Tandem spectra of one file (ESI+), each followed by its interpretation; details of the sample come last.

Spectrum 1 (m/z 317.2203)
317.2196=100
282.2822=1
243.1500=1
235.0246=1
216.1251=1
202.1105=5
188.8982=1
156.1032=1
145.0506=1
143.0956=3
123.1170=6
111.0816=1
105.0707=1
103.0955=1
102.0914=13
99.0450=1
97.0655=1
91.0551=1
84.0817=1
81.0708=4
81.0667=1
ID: Small ions: 105.0707 C8H9+, 102.0914 C5H12NO+, 97.0655 C6H9O+. No formula scored well. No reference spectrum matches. Retention time: 258 s.

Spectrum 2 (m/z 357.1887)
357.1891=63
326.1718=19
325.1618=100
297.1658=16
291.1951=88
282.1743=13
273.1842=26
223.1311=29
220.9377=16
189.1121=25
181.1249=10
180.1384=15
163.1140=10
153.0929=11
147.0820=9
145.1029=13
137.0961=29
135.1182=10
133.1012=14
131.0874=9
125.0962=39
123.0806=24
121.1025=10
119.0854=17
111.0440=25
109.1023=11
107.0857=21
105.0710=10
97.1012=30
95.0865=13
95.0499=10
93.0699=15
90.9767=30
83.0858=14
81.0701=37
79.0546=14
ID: Precursor loses CH4O to 325.1618. Small ions: 137.0961 C9H13O+, 133.1012 C10H13+, 125.0962 C8H13O+, 123.0806 C8H11O+, 119.0854 C9H11+, 111.0440 C6H7O2+, 107.0857 C8H11+, 97.1012 C7H13+, 95.0499 C6H7O+, 93.0699 C7H9+, 83.0858 C6H11+, 81.0701 C6H9+, 79.0546 C6H7+. No formula scored well. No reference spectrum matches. Retention time: 263 s.

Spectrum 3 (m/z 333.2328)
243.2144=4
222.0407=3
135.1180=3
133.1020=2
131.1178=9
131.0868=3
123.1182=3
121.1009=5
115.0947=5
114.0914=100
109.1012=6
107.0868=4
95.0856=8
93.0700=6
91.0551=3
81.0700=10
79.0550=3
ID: Small ions: 131.1178 C6H15N2O+, 114.0914 C6H12NO+, 109.1012 C8H13+, 95.0856 C7H11+, 93.0700 C7H9+, 81.0700 C6H9+. No formula scored well. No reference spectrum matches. Retention time: 271 s.

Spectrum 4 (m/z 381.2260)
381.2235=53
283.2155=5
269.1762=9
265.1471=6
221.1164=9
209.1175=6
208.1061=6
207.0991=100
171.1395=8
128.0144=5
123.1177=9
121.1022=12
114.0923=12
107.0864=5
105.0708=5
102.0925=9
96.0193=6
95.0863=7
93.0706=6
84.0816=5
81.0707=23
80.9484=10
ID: Small ions: 96.0193 C3H2N3O+, 95.0863 C7H11+, 93.0706 C7H9+. No formula scored well. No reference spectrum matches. Retention time: 272 s.

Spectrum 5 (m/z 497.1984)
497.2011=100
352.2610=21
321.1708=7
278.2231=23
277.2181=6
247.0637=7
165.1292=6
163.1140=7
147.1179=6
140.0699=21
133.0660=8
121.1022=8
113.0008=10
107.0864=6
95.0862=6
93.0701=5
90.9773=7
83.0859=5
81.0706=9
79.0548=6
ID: Small ions: 95.0862 C7H11+, 93.0701 C7H9+, 83.0859 C6H11+, 81.0706 C6H9+, 79.0548 C6H7+. No formula scored well. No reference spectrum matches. Retention time: 276 s.

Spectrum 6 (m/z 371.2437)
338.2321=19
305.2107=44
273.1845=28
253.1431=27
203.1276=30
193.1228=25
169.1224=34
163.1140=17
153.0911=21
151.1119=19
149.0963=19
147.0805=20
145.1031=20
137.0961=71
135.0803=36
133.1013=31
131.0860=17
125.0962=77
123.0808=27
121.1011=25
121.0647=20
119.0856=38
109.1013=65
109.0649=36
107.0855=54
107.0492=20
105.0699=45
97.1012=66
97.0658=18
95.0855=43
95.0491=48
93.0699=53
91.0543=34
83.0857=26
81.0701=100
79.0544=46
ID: Ranked ion formulas (unconfirmed): C20H35O6+, score 0.62. The first would be C20H34O6 as [M+H]+. If C20H35O6+: main product ions: 305.2107 C19H29O3+, 273.1845 C18H25O2+, 253.1431 C14H21O4+, 203.1276 C10H19O4+, 193.1228 C12H17O2+, 169.1224 C10H17O2+, 153.0911 C9H13O2+, 151.1119 C10H15O+, 149.0963 C10H13O+, 147.0805 C10H11O+, 137.0961 C9H13O+, 135.0803 C9H11O+, 133.1013 C10H13+, 131.0860 C10H11+, 125.0962 C8H13O+, 123.0808 C8H11O+, 121.1011 C9H13+, 121.0647 C8H9O+, 119.0856 C9H11+, 109.1013 C8H13+, 109.0649 C7H9O+, 107.0855 C8H11+, 107.0492 C7H7O+, 105.0699 C8H9+, 97.1012 C7H13+, 97.0658 C6H9O+, 95.0855 C7H11+, 95.0491 C6H7O+, 93.0699 C7H9+, 91.0543 C7H7+, 83.0857 C6H11+, 81.0701 C6H9+, 79.0544 C6H7+. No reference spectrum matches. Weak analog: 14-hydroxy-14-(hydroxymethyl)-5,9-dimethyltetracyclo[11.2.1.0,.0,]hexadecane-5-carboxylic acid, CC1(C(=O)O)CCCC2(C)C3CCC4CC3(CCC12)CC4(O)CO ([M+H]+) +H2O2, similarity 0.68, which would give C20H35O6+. Retention time: 309 s.

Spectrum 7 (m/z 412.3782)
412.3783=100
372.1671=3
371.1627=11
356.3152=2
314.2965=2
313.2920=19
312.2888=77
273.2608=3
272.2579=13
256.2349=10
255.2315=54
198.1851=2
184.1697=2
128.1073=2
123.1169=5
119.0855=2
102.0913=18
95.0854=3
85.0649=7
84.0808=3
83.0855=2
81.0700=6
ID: C25H50NO3+; most likely C25H49NO3 as [M+H]+. No structure assigned. Likely class: Fatty Acyls. Retention time: 314 s.
Structure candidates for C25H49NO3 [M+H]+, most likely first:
  CCCCCCCCCCCCCC(=O)OCCN1C(C)(C)CC(O)CC1(C)C (in silico) 0.18
  other 0.82
Peak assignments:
  412.3783: C25H50NO3+ precursor
  312.2888: C19H38NO2+
  272.2579: C16H34NO2+
  255.2315: C16H31O2+
  102.0913: C5H12NO+
  85.0649: C5H9O+
  84.0808: C5H10N+
  81.0700: C6H9+

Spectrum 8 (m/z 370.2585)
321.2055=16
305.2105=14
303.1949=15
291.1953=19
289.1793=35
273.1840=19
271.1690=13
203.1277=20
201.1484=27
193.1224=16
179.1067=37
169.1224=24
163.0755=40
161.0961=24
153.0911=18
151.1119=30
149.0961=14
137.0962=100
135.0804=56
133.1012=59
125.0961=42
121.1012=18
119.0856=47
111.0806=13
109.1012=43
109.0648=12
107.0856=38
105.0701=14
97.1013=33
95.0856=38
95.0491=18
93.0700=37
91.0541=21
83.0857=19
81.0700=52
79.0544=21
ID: Tentative composition C20H36NO5+. Retention time: 318 s.
Peak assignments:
  321.2055: C19H29O4+
  305.2105: C19H29O3+
  303.1949: C19H27O3+
  291.1953: C18H27O3+
  289.1793: C18H25O3+
  273.1840: C18H25O2+
  271.1690: C18H23O2+
  203.1277: C10H19O4+
  201.1484: C11H21O3+
  193.1224: C12H17O2+
  179.1067: C11H15O2+
  169.1224: C10H17O2+
  163.0755: C10H11O2+
  161.0961: C11H13O+
  153.0911: C9H13O2+
  151.1119: C10H15O+
  149.0961: C10H13O+
  137.0962: C9H13O+
  135.0804: C9H11O+
  133.1012: C10H13+
  125.0961: C8H13O+
  121.1012: C9H13+
  119.0856: C9H11+
  111.0806: C7H11O+
  109.1012: C8H13+
  109.0648: C7H9O+
  107.0856: C8H11+
  105.0701: C8H9+
  97.1013: C7H13+
  95.0856: C7H11+
  95.0491: C6H7O+
  93.0700: C7H9+
  91.0541: C7H7+
  83.0857: C6H11+
  81.0700: C6H9+
  79.0544: C6H7+

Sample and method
Source: Zea mays with Bacillus subtilis
Mass spectrometer: Q-Exactive
Preparation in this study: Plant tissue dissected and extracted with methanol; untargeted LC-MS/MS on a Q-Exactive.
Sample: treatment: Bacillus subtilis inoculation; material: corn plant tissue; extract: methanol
Study: Corn-Bacillus Interaction V
